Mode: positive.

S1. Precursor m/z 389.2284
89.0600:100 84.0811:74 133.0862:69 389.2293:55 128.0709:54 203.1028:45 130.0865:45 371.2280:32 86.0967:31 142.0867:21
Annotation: Best ion formula, uncertain: C18H33N2O7+. Another ion of the same compound would help confirm this. Observed at 55 s.
Annotated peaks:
  m/z 84.0811 C5H10N+
  m/z 86.0967 C5H12N+
  m/z 89.0600 C4H9O2+
  m/z 128.0709 C6H10NO2+
  m/z 130.0865 C6H12NO2+
  m/z 133.0862 C6H13O3+
  m/z 142.0867 C7H12NO2+
  m/z 203.1028 C8H15N2O4+ (loss of C10H18O3)
  m/z 389.2293 C18H33N2O7+ precursor

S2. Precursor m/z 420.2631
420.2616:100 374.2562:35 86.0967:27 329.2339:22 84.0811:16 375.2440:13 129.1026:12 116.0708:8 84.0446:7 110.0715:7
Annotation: Mass differences fit CH3NO to 375.2440. By mass alone: 116.0708 C5H10NO2+, 86.0967 C5H12N+, 84.0811 C5H10N+, 84.0446 C4H6NO+. Often a marker: 86.0967 (leucine or isoleucine immonium), 84.0811 (lysine or pipecolate immonium), 84.0446 (glutamate or glutamine fragment); isomers are possible. Observed at 55 s.

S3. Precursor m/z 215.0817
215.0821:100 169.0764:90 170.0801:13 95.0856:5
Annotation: Likely formula C12H10N2O2 ([M+H]+, ion C12H11N2O2+). Observed at 56 s.
Ranked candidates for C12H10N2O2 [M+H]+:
  4,9-dihydro-3H-pyrido[3,4-b]indole-3-carboxylic acid, O=C(O)C1Cc2c([nH]c3ccccc23)C=N1 0.48
  none of these 0.52
Annotated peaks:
  m/z 169.0764 C11H9N2+ (loss of CH2O2)
  m/z 215.0821 C12H11N2O2+ precursor

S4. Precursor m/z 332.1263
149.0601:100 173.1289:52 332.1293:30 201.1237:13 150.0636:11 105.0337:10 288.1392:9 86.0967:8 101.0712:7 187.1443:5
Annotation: By mass alone: 101.0712 C4H9N2O+, 86.0967 C5H12N+. Observed at 57 s.

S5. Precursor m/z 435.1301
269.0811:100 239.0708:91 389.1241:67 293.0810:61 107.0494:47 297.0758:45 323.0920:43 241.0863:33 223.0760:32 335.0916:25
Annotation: Mass differences fit CH2O2 to 389.1241. Formula candidates: C22H19N4O6+ (score 0.52, explains 93%). Top candidate: [M+H]+ of C22H18N4O6. Under C22H19N4O6+: peaks explained: 389.1241 C21H17N4O4+, 241.0863 C15H13O3+, 239.0708 C15H11O3+, 223.0760 C15H11O2+, 107.0494 C7H7O+. Observed at 57 s.

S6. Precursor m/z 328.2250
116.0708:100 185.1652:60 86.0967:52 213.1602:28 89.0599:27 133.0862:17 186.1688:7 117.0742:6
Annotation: [M+H]+ of C16H29N3O4; a weak lead is Leu-Val-Pro, CC(C)CC(N)C(=O)NC(C(=O)N1CCCC1C(=O)O)C(C)C or something close to it. Class: Carboxylic acids and derivatives. Observed at 58 s.
Ranked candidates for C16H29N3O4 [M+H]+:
  Ile-Val-Pro, CCC(C)C(N)C(=O)NC(C(=O)N1CCCC1C(=O)O)C(C)C 0.10
  Val-Ile-Pro, CCC(C)C(NC(=O)C(N)C(C)C)C(=O)N1CCCC1C(=O)O 0.08
  Leu-Val-Pro, CC(C)CC(N)C(=O)NC(C(=O)N1CCCC1C(=O)O)C(C)C 0.06
  Val-Leu-Pro, CC(C)CC(NC(=O)C(N)C(C)C)C(=O)N1CCCC1C(=O)O 0.04
  none of these 0.72
Annotated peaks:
  m/z 86.0967 C5H12N+
  m/z 116.0708 C5H10NO2+
  m/z 185.1652 C10H21N2O+ (loss of C6H9NO3)
  m/z 213.1602 C11H21N2O2+ (loss of C5H9NO2)

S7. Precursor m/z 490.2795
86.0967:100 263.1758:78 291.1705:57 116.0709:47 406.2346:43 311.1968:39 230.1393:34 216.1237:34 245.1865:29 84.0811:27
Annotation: Likely formula C22H39N3O9 ([M+H]+, ion C22H40N3O9+). Observed at 58 s.
Annotated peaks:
  m/z 84.0811 C5H10N+
  m/z 86.0967 C5H12N+
  m/z 116.0709 C5H10NO2+
  m/z 216.1237 C10H18NO4+
  m/z 230.1393 C11H20NO4+
  m/z 245.1865 C12H25N2O3+
  m/z 263.1758 C15H23N2O2+
  m/z 311.1968 C16H27N2O4+ (loss of C6H13NO5)
  m/z 406.2346 C21H32N3O5+ (loss of CH8O4)

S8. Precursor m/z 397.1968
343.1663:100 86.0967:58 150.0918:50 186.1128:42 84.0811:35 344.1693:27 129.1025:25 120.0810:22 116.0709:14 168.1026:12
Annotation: Likely formula C19H28N2O7 ([M+H]+, ion C19H29N2O7+). Observed at 59 s.
Annotated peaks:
  m/z 84.0811 C5H10N+
  m/z 86.0967 C5H12N+
  m/z 116.0709 C5H10NO2+
  m/z 120.0810 C8H10N+
  m/z 129.1025 C6H13N2O+
  m/z 150.0918 C9H12NO+
  m/z 168.1026 C9H14NO2+
  m/z 186.1128 C9H16NO3+
  m/z 343.1663 C19H23N2O4+ (loss of 3 H2O)

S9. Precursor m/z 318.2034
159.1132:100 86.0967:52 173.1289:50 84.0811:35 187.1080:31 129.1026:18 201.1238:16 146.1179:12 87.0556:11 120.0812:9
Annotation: [M+H]+ of C14H27N3O5; a weak lead is Ser-Val-Leu, CC(C)CC(NC(=O)C(NC(=O)C(N)CO)C(C)C)C(=O)O or something close to it. Observed at 60 s.
Ranked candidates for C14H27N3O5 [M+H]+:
  Ser-Val-Ile, CCC(C)C(NC(=O)C(NC(=O)C(N)CO)C(C)C)C(=O)O 0.20
  Ser-Val-Leu, CC(C)CC(NC(=O)C(NC(=O)C(N)CO)C(C)C)C(=O)O 0.15
  Ser-Leu-Val, CC(C)CC(NC(=O)C(N)CO)C(=O)NC(C(=O)O)C(C)C 0.07
  none of these 0.58
Annotated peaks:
  m/z 84.0811 C5H10N+
  m/z 86.0967 C5H12N+
  m/z 87.0556 C3H7N2O+
  m/z 120.0812 C8H10N+ (loss of C6H18N2O5)
  m/z 129.1026 C6H13N2O+ (loss of C8H15NO4)
  m/z 146.1179 C7H16NO2+ (loss of C7H12N2O3)
  m/z 159.1132 C7H15N2O2+ (loss of C7H13NO3)
  m/z 173.1289 C8H17N2O2+ (loss of C6H11NO3)
  m/z 187.1080 C8H15N2O3+ (loss of C6H13NO2)
  m/z 201.1238 C9H17N2O3+ (loss of C5H11NO2)

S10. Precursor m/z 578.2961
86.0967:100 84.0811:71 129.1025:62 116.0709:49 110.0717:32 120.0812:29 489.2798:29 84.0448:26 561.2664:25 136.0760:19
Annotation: By mass alone: 120.0812 C8H10N+, 116.0709 C5H10NO2+, 86.0967 C5H12N+, 84.0811 C5H10N+, 84.0448 C4H6NO+. Often a marker: 120.0812 (phenylalanine immonium), 86.0967 (leucine or isoleucine immonium), 84.0811 (lysine or pipecolate immonium); isomers are possible. Observed at 60 s.

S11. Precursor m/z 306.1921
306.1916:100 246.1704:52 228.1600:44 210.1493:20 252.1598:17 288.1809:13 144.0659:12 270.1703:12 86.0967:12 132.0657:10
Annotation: Likely formula C14H27NO6 ([M+H]+, ion C14H28NO6+). Observed at 61 s.
Annotated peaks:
  m/z 86.0967 C5H12N+
  m/z 132.0657 C5H10NO3+ (loss of C9H18O3)
  m/z 144.0659 C6H10NO3+ (loss of C8H18O3)
  m/z 210.1493 C12H20NO2+ (loss of C2H8O4)
  m/z 228.1600 C12H22NO3+ (loss of C2H6O3)
  m/z 246.1704 C12H24NO4+ (loss of C2H4O2)
  m/z 252.1598 C14H22NO3+ (loss of 3 H2O)
  m/z 270.1703 C14H24NO4+ (loss of 2 H2O)
  m/z 288.1809 C14H26NO5+ (loss of H2O)
  m/z 306.1916 C14H28NO6+ precursor

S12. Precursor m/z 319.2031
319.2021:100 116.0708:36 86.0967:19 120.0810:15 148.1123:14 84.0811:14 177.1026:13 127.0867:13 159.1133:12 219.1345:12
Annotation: By mass alone: 148.1123 C10H14N+, 120.0810 C8H10N+, 116.0708 C5H10NO2+, 86.0967 C5H12N+, 84.0811 C5H10N+. Often a marker: 120.0810 (phenylalanine immonium), 86.0967 (leucine or isoleucine immonium), 84.0811 (lysine or pipecolate immonium); isomers are possible. Formula candidates: C18H27N2O3+ (score 0.10, explains 91%). Observed at 62 s.

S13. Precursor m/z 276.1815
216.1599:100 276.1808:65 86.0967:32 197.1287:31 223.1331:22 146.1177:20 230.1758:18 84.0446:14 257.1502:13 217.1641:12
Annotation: Best ion formula, uncertain: C13H26NO5+. Observed at 62 s.
Annotated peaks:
  m/z 84.0446 C4H6NO+ (loss of C9H20O4)
  m/z 86.0967 C5H12N+ (loss of C8H14O5)
  m/z 146.1177 C7H16NO2+ (loss of C6H10O3)
  m/z 216.1599 C11H22NO3+ (loss of C2H4O2)
  m/z 223.1331 C13H19O3+ (loss of 2 H2O + NH3)
  m/z 230.1758 C12H24NO3+ (loss of CH2O2)
  m/z 276.1808 C13H26NO5+ precursor

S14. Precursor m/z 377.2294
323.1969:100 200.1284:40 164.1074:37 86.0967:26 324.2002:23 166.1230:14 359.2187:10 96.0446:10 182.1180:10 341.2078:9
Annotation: Likely formula C17H32N2O7 ([M+H]+, ion C17H33N2O7+). Observed at 63 s.
Annotated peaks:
  m/z 86.0967 C5H12N+
  m/z 96.0446 C5H6NO+
  m/z 164.1074 C10H14NO+
  m/z 166.1230 C10H16NO+
  m/z 182.1180 C10H16NO2+ (loss of C7H17NO5)
  m/z 200.1284 C10H18NO3+ (loss of C7H15NO4)
  m/z 323.1969 C17H27N2O4+ (loss of 3 H2O)
  m/z 341.2078 C17H29N2O5+ (loss of 2 H2O)
  m/z 359.2187 C17H31N2O6+ (loss of H2O)

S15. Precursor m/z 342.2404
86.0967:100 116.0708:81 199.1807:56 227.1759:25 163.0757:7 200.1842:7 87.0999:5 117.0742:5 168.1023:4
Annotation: [M+H]+ of C17H31N3O4; a weak lead is Ile-Ile-Pro, CCC(C)C(N)C(=O)NC(C(=O)N1CCCC1C(=O)O)C(C)CC or something close to it. Observed at 63 s.
Ranked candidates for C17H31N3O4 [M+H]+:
  Ile-Ile-Pro, CCC(C)C(N)C(=O)NC(C(=O)N1CCCC1C(=O)O)C(C)CC 0.25
  Ile-Leu-Pro, CCC(C)C(N)C(=O)NC(CC(C)C)C(=O)N1CCCC1C(=O)O 0.08
  Leu-Ile-Pro, CCC(C)C(NC(=O)C(N)CC(C)C)C(=O)N1CCCC1C(=O)O 0.05
  Leu-Leu-Pro, CC(C)CC(N)C(=O)NC(CC(C)C)C(=O)N1CCCC1C(=O)O 0.05
  none of these 0.57
Annotated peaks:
  m/z 86.0967 C5H12N+
  m/z 116.0708 C5H10NO2+
  m/z 163.0757 C10H11O2+ (loss of C7H21N3O2)
  m/z 168.1023 C9H14NO2+ (loss of C8H18N2O2)
  m/z 199.1807 C11H23N2O+ (loss of C6H9NO3)
  m/z 227.1759 C12H23N2O2+ (loss of C5H9NO2)

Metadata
Mass spectrometer: Q Exactive
Run type: blank
Method: C18 UHPLC, Q Exactive, positive mode
Study: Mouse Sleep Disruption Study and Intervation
